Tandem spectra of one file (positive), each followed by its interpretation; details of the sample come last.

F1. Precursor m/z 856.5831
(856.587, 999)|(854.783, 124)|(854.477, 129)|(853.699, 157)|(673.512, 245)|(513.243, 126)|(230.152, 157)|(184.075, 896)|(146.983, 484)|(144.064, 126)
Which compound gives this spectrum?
Best ion formula, uncertain: C50H83NO8P+. (p = 0.60). Retention time: 13.4 min.

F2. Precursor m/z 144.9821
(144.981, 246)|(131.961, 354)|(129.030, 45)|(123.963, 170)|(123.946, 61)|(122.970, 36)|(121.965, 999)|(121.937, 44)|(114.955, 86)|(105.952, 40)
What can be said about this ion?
Reads as inorganic or metal-containing ion. (p = 0.80). Retention time: 13.4 min.

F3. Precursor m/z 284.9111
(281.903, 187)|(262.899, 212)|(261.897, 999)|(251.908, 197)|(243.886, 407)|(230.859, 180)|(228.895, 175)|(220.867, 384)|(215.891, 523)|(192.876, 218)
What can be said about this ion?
Reads as inorganic or metal-containing ion. (p = 0.65). Retention time: 13.4 min.

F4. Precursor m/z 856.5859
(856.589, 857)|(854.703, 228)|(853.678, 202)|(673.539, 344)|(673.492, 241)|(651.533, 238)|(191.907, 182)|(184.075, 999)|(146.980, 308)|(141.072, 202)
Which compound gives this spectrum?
Best ion formula, uncertain: C50H83NO8P+. Retention time: 13.4 min.

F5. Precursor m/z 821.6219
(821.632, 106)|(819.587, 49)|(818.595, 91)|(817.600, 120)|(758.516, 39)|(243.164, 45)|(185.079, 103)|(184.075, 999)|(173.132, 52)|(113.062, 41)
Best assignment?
A weak lead: PC O-40:6, C48H86NO7P, [M+H]+. The selected precursor is its M+1 isotope peak. (p = 0.63). Retention time: 13.4 min.

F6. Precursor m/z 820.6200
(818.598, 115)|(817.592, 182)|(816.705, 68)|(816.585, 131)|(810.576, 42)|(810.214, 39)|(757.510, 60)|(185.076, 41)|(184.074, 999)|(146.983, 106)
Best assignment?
A weak lead: PC O-40:6, C48H86NO7P, [M+H]+. (p = 0.57). Retention time: 13.5 min.

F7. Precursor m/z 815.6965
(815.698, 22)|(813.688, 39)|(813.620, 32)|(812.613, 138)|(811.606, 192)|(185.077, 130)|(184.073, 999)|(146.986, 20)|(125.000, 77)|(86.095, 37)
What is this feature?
A weak lead: SM 42:2;O2, C47H93N2O6P, [M+H]+. The selected precursor is its M+2 isotope peak. (p = 0.70). Retention time: 13.5 min.

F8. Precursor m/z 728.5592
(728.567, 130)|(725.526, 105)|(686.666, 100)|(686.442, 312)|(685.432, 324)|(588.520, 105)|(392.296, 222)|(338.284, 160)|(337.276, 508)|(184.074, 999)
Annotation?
Best ion formula, uncertain: C41H79NO7P+. Class: Glycerophospholipids. (p = 0.57). Retention time: 13.5 min.
Peak assignments: 338.284 = C24H36N+ | 392.296 = C27H38NO+ | 728.567 = C41H79NO7P+ precursor

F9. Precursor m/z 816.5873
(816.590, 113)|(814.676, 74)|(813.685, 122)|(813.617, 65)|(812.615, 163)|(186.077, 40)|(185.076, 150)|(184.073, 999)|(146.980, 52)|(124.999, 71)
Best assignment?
Best ion formula, uncertain: C48H83NO7P+. This ion alone may not settle the call. (p = 0.53). Retention time: 13.6 min.
Peak assignments: 124.999 = C2H6O4P+ | 816.590 = C48H83NO7P+ precursor

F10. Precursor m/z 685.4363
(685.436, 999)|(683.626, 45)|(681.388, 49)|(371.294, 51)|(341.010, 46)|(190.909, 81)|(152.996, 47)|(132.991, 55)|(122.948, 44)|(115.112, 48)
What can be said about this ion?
Composition C42H63NaO4P+; not identified further. This ion alone may not settle the call. Retention time: 13.6 min.

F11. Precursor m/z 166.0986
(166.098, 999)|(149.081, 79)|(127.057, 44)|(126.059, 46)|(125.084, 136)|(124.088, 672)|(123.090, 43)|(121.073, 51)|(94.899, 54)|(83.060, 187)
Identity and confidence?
Best ion formula, uncertain: C8H12N3O+. A better scan would help confirm this. Retention time: 13.6 min.

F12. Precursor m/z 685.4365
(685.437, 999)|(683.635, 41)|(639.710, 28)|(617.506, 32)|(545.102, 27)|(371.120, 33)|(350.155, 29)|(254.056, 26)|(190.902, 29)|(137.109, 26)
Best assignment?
Composition C42H63NaO4P+; not identified further. This ion alone may not settle the call. Retention time: 13.6 min.

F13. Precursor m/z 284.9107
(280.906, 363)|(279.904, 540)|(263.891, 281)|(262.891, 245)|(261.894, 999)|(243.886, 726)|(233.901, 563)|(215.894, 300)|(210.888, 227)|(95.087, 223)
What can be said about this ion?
Reads as inorganic or metal-containing ion. (p = 0.65). Retention time: 13.6 min.

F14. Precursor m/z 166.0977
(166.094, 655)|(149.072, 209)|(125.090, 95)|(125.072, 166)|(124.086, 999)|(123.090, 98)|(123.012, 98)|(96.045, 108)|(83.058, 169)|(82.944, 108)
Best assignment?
Precursor loses NH3 to 149.072, C2H2O to 124.086. Candidate ion formulas, none certain: C8H12N3O+ 0.73. Top candidate: [M+H]+ of C8H11N3O. If C8H12N3O+: peaks explained: 149.072 C8H9N2O+, 124.086 C6H10N3+, 96.045 C5H6NO+. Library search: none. Retention time: 13.6 min.

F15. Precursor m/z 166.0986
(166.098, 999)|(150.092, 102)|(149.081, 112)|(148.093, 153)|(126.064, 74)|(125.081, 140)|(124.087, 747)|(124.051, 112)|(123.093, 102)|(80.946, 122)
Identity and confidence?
Precursor loses C2H2O to 124.087, C3H6 to 124.051, HNCO to 123.093. No formula scored well. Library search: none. Retention time: 13.6 min.

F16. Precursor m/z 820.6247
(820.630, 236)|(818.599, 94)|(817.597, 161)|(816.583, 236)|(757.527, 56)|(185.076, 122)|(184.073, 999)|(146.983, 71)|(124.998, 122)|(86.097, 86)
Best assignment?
Probably PC O-40:6, C48H86NO7P, as [M+H]+. (p = 0.74). Retention time: 13.7 min.
Peak assignments: 86.097 = C5H12N+ | 146.983 = C4H4O4P+ | 820.630 = C48H87NO7P+ precursor

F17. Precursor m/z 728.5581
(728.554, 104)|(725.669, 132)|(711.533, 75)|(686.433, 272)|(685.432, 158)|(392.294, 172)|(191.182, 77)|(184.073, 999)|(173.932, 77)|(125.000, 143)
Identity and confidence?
Best ion formula, uncertain: C41H79NO7P+. (p = 0.74). Retention time: 13.7 min.
Peak assignments: 125.000 = C2H6O4P+ | 711.533 = C41H76O7P+ (loss of NH3) | 728.554 = C41H79NO7P+ precursor

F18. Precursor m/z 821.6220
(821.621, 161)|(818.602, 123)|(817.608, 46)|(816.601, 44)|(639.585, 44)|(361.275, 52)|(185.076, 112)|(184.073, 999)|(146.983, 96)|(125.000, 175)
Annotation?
Probably PC O-40:6, C48H86NO7P, as [M+H]+. The selected precursor is its M+1 isotope peak. (p = 0.77). Retention time: 13.7 min.

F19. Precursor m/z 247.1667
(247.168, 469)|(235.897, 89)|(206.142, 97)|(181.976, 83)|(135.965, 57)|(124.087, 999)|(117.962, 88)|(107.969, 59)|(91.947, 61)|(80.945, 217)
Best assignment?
Composition C12H19N6+; not identified further. A better scan would help confirm this. (p = 0.97). Retention time: 13.8 min.
Peak assignments: 124.087 = C6H10N3+ | 247.168 = C12H19N6+ precursor

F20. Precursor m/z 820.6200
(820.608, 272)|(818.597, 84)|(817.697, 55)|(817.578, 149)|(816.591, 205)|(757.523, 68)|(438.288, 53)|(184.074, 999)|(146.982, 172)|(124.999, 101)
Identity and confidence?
Probably PC O-40:6, C48H86NO7P, as [M+H]+. (p = 0.74). Retention time: 13.8 min.

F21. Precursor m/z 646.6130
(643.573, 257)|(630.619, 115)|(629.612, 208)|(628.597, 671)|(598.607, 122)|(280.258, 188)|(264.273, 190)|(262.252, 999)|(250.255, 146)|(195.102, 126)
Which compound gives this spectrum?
Likely formula C42H79NO3 ([M+H]+, ion C42H80NO3+). Retention time: 13.8 min.

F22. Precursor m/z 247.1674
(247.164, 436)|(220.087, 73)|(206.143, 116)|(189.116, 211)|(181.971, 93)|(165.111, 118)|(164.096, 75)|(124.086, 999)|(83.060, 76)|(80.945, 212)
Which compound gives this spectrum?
Composition C12H19N6+; not identified further. A better scan would help confirm this. (p = 0.97). Retention time: 13.8 min.
Peak assignments: 83.060 = C4H7N2+ | 124.086 = C6H10N3+ | 247.164 = C12H19N6+ precursor

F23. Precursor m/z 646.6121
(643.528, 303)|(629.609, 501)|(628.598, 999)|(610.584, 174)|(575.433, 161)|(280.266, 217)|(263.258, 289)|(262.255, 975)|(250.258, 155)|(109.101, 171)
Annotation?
Composition C42H80NO3+; not identified further. Retention time: 13.8 min.

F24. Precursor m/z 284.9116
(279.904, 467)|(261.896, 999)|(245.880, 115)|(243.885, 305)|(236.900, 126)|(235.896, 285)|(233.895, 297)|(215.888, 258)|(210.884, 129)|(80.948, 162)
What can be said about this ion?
Reads as inorganic or metal-containing ion. (p = 0.65). Retention time: 13.8 min.

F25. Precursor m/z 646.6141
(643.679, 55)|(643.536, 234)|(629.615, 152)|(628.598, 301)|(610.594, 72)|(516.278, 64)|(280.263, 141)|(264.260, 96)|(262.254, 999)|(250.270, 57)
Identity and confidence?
Probably Cer 42:3;O2, C42H79NO3, as [M+H]+. (p = 0.87). Retention time: 13.8 min.
Peak assignments: 262.254 = C18H32N+ | 280.263 = C18H34NO+ | 610.594 = C42H76NO+ (loss of 2 H2O)

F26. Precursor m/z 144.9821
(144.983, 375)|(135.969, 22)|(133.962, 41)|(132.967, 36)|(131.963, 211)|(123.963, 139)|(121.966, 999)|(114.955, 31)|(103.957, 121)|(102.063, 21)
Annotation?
Reads as inorganic or metal-containing ion. (p = 0.80). Retention time: 13.9 min.

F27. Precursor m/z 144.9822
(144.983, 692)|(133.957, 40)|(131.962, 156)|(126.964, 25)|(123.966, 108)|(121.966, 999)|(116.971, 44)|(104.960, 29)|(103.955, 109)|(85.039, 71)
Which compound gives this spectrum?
Reads as inorganic or metal-containing ion. (p = 0.80). Retention time: 13.9 min.

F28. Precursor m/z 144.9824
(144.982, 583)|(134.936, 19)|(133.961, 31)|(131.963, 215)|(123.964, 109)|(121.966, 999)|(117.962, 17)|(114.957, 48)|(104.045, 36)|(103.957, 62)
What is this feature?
Reads as inorganic or metal-containing ion. (p = 0.80). Retention time: 13.9 min.

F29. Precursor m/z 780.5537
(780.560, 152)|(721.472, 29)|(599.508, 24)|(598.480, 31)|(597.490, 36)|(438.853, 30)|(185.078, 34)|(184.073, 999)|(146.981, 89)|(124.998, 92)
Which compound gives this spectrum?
Likely formula C44H78NO8P ([M+H]+, ion C44H79NO8P+). A better scan would help confirm this. (p = 0.93). Retention time: 14.0 min.

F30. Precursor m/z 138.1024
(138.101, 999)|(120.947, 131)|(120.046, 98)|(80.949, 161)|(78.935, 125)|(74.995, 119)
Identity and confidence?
Best ion formula, uncertain: C7H12N3+. Retention time: 14.0 min.

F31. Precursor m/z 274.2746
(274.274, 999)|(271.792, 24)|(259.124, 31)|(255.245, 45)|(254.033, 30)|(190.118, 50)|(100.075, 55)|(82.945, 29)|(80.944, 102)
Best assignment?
Best ion formula, uncertain: C16H36NO2+. Retention time: 14.1 min.

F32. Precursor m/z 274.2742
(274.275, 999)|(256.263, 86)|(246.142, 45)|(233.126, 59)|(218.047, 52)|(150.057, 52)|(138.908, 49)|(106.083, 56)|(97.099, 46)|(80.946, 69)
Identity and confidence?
Composition C16H36NO2+; not identified further. Retention time: 14.1 min.

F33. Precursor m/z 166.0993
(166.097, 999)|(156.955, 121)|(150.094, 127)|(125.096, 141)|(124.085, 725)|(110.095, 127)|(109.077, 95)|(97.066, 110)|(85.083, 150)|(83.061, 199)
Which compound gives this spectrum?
No formula scored well. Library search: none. Retention time: 14.2 min.

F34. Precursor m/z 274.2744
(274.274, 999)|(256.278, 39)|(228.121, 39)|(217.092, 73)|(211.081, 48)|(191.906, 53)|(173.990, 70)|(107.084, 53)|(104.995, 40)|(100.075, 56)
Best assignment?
Best ion formula, uncertain: C16H36NO2+. Retention time: 14.2 min.

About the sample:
Species: Homo sapiens
Mass spectrometer: maXis 4G
Study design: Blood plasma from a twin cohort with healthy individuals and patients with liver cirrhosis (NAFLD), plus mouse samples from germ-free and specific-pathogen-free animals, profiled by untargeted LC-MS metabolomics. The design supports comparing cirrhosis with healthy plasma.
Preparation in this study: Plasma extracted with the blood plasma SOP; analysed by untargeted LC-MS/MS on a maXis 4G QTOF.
Clinical group: liver cirrhosis
Material: blood plasma
Study: Nobel twin study blood plasma
Keywords: blood, serum, twins, NAFLD, Cirrhosis
